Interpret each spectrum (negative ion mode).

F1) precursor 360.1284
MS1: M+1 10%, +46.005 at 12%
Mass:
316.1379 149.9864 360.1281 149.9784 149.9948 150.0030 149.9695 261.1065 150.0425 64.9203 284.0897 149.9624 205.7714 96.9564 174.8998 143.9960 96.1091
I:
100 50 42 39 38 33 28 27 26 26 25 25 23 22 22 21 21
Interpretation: Ion formula probably C18H19N2O6-. The selected precursor is its M+1 isotope peak. Retention 8.5 min. Energy setting: 35.

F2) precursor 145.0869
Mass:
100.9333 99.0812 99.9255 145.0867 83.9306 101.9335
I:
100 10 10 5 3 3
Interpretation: No formula scored well. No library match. The spectrum may be mixed. Retention 8.5 min. Energy setting: 35.

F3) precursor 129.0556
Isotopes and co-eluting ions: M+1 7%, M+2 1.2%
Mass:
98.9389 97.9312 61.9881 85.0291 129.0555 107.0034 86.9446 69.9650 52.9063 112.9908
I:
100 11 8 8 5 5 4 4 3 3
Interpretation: Ion formula probably C6H9O3-. A better scan would help confirm this. Much of the strong signal is not assigned to this ion. Retention 8.5 min. Energy setting: 35.

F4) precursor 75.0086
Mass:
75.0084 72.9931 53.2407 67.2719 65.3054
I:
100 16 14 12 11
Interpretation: The ion is C2H3O3-. Possibly formed in the source. Retention 8.5 min. Energy setting: 35.

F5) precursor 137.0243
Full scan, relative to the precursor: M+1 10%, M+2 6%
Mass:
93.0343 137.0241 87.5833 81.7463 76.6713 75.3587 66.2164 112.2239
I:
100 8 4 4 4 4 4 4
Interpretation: C7H5O3-; most likely C7H6O3 as [M-H]-. No structure assigned. A better scan would help confirm this. (p = 0.91). Retention 8.6 min. Energy setting: 35.
Peak assignments: m/z 93.0343 C6H5O- | m/z 137.0241 C7H5O3- precursor
Candidates for C7H6O3 [M-H]-, with the chance of each: Salicylic acid, O=C(O)c1ccccc1O (0.37) | 4-Hydroxybenzoic acid, O=C(O)c1ccc(O)cc1 (0.08) | 3-(furan-3-yl)prop-2-enoic acid, O=C(O)C=Cc1ccoc1 (0.03) | other (0.52)

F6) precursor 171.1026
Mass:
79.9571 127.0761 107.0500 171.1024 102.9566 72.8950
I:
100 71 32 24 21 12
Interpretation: Ion formula probably C9H15O3-. The spectrum may be mixed. Retention 8.5 min. Energy setting: 35.

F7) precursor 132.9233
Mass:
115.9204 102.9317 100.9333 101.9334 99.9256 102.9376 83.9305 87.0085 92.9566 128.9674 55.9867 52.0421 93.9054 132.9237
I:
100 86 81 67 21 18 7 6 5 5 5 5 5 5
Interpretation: Likely inorganic or metal-containing ion. (p = 0.80). Retention 8.5 min. Energy setting: 35.

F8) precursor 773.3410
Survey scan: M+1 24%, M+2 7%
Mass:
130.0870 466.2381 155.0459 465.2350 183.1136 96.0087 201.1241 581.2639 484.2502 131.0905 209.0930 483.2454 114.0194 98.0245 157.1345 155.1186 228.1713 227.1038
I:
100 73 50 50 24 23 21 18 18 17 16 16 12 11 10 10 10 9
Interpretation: C32H50N7O15-; most likely C32H51N7O15 as [M-H]-. No structure assigned. The selected precursor is its M+1 isotope peak. (p = 0.72). Retention 8.5 min. Energy setting: 35.

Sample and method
Organism: Homo sapiens
Acquired on: Thermo Fusion Tribrid Orbitrap
Study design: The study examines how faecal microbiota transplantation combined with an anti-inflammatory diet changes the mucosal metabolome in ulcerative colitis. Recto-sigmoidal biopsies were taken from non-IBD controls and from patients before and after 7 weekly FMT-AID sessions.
Treatment: before FMT-AID
Clinical group: ulcerative colitis
Material: colon biopsy
Run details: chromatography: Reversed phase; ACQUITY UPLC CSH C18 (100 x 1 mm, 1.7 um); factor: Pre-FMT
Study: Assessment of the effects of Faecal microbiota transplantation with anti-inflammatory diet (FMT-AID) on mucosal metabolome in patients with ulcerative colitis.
